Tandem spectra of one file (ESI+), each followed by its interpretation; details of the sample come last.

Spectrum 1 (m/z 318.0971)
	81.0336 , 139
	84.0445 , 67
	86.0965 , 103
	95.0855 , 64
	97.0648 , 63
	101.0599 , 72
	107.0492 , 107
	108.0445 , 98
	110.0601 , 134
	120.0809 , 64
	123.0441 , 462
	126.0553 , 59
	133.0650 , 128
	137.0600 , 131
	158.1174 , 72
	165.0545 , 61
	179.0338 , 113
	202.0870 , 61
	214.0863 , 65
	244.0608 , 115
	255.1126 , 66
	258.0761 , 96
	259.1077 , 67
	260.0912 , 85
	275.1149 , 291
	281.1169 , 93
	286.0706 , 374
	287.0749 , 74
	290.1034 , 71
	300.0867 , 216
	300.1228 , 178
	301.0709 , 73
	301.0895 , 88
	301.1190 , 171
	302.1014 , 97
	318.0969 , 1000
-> C16H16NO6+; most likely C16H15NO6 as [M+H]+. No structure assigned. RT = 146 s

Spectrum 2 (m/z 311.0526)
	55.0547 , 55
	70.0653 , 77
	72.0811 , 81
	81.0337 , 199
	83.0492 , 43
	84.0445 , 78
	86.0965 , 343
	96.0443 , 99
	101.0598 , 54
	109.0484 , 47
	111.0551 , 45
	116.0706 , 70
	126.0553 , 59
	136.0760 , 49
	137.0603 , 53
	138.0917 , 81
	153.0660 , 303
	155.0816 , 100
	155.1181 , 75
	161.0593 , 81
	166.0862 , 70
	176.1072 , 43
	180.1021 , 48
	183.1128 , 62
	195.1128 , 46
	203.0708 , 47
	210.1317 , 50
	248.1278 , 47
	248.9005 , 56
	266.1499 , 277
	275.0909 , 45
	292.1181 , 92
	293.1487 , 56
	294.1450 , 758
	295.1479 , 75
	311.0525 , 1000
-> By mass alone: 155.0816 C7H11N2O2+, 153.0660 C7H9N2O2+, 96.0443 C5H6NO+, 86.0965 C5H12N+, 84.0445 C4H6NO+, 81.0337 C5H5O+, 72.0811 C4H10N+, 70.0653 C4H8N+. Commonly read as 86.0965 (leucine or isoleucine immonium), though other structures fit. RT = 138 s

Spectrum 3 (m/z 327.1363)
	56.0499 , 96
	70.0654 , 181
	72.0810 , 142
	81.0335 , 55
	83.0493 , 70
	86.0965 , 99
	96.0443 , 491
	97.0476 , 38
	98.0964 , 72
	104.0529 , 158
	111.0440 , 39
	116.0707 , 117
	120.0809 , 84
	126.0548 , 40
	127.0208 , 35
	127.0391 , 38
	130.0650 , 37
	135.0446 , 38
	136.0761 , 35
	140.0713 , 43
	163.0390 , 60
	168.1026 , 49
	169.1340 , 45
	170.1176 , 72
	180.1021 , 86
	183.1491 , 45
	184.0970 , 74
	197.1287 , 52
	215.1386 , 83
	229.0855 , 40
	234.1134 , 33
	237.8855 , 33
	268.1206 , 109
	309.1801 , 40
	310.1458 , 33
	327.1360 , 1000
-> Ranked ion formulas (unconfirmed): C15H23N2O4S+ (95% of fragment height). By mass alone: 170.1176 C9H16NO2+, 120.0809 C8H10N+, 116.0707 C5H10NO2+, 96.0443 C5H6NO+, 86.0965 C5H12N+, 72.0810 C4H10N+, 70.0654 C4H8N+, 56.0499 C3H6N+. Commonly read as 120.0809 (phenylalanine immonium), 86.0965 (leucine or isoleucine immonium), 70.0654 (proline immonium), though other structures fit. RT = 131 s

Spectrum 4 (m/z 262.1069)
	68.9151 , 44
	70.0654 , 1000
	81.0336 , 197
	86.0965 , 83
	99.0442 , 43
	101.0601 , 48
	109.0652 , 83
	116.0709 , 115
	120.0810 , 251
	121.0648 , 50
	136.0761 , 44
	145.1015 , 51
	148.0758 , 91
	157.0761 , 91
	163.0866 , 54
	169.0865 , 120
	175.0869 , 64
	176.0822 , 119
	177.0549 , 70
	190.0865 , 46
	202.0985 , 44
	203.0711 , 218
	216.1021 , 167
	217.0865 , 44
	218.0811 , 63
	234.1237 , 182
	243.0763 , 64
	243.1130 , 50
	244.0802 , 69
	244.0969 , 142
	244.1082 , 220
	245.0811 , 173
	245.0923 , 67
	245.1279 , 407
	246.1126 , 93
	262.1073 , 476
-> C14H16NO4+; most likely C14H15NO4 as [M+H]+. No structure assigned. RT = 138 s

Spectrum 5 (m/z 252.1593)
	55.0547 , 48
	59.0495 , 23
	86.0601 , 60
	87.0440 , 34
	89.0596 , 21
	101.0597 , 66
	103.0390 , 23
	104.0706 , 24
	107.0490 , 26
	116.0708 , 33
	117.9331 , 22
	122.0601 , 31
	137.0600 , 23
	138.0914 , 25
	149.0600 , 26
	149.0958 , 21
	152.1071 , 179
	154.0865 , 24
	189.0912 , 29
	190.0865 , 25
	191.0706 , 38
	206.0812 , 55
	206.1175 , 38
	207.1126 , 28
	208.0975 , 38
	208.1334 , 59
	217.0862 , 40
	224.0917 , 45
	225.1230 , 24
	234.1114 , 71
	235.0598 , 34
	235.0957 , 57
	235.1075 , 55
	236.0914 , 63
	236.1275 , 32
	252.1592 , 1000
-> C14H22NO3+; most likely C14H21NO3 as [M+H]+. No structure assigned. RT = 132 s

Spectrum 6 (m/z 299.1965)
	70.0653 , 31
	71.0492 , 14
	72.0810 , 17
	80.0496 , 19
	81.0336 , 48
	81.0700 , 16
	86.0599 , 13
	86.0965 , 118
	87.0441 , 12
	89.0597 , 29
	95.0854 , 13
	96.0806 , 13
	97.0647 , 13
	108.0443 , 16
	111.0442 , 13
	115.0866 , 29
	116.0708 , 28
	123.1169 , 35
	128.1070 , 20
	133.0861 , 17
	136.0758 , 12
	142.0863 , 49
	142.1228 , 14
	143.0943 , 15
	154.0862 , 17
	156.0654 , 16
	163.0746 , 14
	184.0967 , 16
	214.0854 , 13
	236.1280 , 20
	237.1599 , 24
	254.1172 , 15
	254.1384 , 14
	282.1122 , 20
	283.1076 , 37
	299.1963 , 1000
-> Ranked ion formulas (unconfirmed): C15H27N2O4+ (90% of fragment height). Mass differences fit C2H7N to 254.1384. By mass alone: 142.0863 C7H12NO2+, 123.1169 C9H15+, 116.0708 C5H10NO2+, 115.0866 C5H11N2O+, 89.0597 C4H9O2+, 86.0965 C5H12N+, 81.0336 C5H5O+, 70.0653 C4H8N+. Commonly read as 89.0597 (polyethylene glycol unit), 86.0965 (leucine or isoleucine immonium), 70.0653 (proline immonium), though other structures fit. RT = 142 s

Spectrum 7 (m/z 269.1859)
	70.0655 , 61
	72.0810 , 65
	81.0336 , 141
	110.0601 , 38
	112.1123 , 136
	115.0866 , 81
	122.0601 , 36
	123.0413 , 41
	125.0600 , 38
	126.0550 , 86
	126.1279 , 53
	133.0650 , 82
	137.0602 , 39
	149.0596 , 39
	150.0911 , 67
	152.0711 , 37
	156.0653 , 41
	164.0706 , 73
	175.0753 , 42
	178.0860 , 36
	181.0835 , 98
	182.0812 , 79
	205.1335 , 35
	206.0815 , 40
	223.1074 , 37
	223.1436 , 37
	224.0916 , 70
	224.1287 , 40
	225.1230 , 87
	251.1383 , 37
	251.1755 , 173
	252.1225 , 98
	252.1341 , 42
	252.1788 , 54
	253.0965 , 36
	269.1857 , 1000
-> Tentative composition C14H25N2O3+. RT = 140 s

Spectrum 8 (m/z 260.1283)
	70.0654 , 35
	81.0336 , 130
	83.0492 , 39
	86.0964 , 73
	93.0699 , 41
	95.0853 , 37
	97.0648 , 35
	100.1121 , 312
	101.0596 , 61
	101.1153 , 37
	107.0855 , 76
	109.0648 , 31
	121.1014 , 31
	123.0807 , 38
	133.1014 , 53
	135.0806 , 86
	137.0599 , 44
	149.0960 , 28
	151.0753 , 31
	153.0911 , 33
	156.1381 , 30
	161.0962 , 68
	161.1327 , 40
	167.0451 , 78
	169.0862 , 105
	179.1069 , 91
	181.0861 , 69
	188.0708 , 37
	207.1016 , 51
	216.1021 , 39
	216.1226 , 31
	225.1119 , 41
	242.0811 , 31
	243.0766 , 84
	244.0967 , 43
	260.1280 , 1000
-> Tentative composition C15H18NO3+. RT = 125 s

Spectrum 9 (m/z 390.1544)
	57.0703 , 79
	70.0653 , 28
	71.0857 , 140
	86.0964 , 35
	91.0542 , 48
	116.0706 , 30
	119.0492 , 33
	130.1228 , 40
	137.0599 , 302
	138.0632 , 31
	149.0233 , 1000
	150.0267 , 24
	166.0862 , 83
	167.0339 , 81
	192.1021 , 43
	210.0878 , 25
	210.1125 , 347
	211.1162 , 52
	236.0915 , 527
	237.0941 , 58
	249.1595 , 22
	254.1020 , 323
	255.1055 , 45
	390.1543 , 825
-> Ranked ion formulas (unconfirmed): C20H24NO7+ (88% of fragment height). By mass alone: 71.0857 C5H11+, 57.0703 C4H9+. RT = 139 s

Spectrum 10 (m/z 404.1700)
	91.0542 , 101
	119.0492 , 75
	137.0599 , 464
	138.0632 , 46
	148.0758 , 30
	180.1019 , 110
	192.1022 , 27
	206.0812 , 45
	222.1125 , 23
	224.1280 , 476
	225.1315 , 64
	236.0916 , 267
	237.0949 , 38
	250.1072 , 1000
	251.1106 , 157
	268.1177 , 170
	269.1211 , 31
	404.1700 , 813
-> Tentative composition C21H26NO7+. RT = 153 s

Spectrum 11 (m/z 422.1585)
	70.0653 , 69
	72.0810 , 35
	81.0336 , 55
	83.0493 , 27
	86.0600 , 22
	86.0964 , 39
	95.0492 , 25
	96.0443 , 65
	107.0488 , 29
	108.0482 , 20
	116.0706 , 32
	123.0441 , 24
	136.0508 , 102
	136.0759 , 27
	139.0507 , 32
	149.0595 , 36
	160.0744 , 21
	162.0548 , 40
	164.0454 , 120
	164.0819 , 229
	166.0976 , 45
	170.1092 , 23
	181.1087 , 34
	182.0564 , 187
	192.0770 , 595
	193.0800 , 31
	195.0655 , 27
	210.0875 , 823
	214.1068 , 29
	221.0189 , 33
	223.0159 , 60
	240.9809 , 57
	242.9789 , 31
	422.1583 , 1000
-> Tentatively O=c1n(CCCN2CCN(c3ccc(O)c(Cl)c3)CC2)nc2n1C=CC(O)C2O (C19H24ClN5O4, [M+H]+). Likely class: Diazinanes. RT = 143 s.
Chance of each structure for C19H24ClN5O4 [M+H]+: O=c1n(CCCN2CCN(c3ccc(O)c(Cl)c3)CC2)nc2n1C=CC(O)C2O (0.61); none of these (0.39)

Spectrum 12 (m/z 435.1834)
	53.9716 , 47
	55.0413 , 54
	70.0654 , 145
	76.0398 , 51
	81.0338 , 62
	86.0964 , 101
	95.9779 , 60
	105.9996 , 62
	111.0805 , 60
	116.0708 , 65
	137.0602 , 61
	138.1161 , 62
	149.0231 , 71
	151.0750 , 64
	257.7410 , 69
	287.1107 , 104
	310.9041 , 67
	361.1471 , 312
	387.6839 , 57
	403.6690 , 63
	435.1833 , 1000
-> By mass alone: 137.0602 C8H9O2+, 116.0708 C5H10NO2+, 111.0805 C7H11O+, 86.0964 C5H12N+, 81.0338 C5H5O+, 76.0398 C2H6NO2+, 70.0654 C4H8N+. Commonly read as 86.0964 (leucine or isoleucine immonium), 70.0654 (proline immonium), though other structures fit. RT = 135 s

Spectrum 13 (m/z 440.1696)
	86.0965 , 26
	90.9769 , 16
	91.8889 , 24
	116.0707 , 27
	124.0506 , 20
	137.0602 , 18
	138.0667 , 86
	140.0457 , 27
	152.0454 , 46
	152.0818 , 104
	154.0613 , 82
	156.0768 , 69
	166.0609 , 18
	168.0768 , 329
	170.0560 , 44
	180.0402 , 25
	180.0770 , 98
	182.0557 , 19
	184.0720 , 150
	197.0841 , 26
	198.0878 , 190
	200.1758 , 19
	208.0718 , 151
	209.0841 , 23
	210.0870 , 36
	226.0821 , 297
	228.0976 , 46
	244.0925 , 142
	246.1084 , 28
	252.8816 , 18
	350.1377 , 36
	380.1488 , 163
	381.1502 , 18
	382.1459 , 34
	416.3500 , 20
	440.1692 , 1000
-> Ranked ion formulas (unconfirmed): C16H30N3O9S+ (97% of fragment height). Mass differences fit C2H4O2 to 380.1488. By mass alone: 170.0560 C6H8N3O3+, 168.0768 C7H10N3O2+, 156.0768 C6H10N3O2+, 154.0613 C6H8N3O2+, 152.0818 C7H10N3O+, 152.0454 C6H6N3O2+, 140.0457 C5H6N3O2+, 116.0707 C5H10NO2+. RT = 150 s

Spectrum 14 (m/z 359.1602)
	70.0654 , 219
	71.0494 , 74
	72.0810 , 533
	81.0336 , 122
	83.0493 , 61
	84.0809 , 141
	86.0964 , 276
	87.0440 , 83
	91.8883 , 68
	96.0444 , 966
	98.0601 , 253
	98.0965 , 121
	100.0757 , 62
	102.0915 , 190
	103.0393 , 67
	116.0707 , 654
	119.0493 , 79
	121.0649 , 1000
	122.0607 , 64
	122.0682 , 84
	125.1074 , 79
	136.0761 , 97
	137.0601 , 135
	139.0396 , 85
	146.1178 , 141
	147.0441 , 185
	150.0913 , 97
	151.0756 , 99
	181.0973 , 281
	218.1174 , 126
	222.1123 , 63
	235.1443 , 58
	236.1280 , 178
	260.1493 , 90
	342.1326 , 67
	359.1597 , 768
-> Ranked ion formulas (unconfirmed): C19H23N2O5+ (100% of fragment height). The first would be C19H22N2O5 as [M+H]+. By mass alone: 121.0649 C8H9O+, 116.0707 C5H10NO2+, 102.0915 C5H12NO+, 98.0601 C5H8NO+, 96.0444 C5H6NO+, 86.0964 C5H12N+, 72.0810 C4H10N+, 70.0654 C4H8N+. Commonly read as 86.0964 (leucine or isoleucine immonium), 70.0654 (proline immonium), though other structures fit. RT = 141 s

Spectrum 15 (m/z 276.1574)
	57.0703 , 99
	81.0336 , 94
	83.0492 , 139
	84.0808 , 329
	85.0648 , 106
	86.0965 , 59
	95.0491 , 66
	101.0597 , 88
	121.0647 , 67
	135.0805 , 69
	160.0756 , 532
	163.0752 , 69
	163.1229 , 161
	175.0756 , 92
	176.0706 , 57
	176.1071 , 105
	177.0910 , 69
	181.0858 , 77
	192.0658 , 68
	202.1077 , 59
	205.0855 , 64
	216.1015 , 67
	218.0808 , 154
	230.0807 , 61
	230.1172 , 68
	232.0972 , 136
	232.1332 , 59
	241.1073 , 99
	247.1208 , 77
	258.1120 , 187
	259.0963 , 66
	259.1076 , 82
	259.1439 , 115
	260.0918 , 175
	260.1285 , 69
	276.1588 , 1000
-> By mass alone: 135.0805 C9H11O+, 121.0647 C8H9O+, 101.0597 C5H9O2+, 85.0648 C5H9O+, 84.0808 C5H10N+, 83.0492 C5H7O+, 81.0336 C5H5O+, 57.0703 C4H9+. Commonly read as 84.0808 (lysine or pipecolate immonium), though other structures fit. RT = 132 s

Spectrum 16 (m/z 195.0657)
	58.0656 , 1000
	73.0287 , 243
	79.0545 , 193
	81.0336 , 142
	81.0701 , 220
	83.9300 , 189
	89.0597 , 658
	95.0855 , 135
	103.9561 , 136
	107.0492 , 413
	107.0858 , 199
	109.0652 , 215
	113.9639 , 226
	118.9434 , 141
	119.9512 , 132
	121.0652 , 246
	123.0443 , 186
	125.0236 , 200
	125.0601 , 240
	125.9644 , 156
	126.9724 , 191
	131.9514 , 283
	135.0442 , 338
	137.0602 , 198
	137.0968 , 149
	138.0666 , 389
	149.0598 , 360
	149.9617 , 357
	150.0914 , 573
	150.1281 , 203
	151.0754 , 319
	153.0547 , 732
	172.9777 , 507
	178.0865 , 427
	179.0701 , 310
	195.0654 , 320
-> Tentative composition C10H11O4+. Another ion of the same compound would help confirm this. RT = 140 s

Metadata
Source: Homo sapiens
Instrument: Q Exactive
Method: positive mode, Q Exactive
Material: stool
Clinical group: schizophrenia
Data set: Schizophrenia and aging study
Tags: Metabolomics, Stool, LC/MS
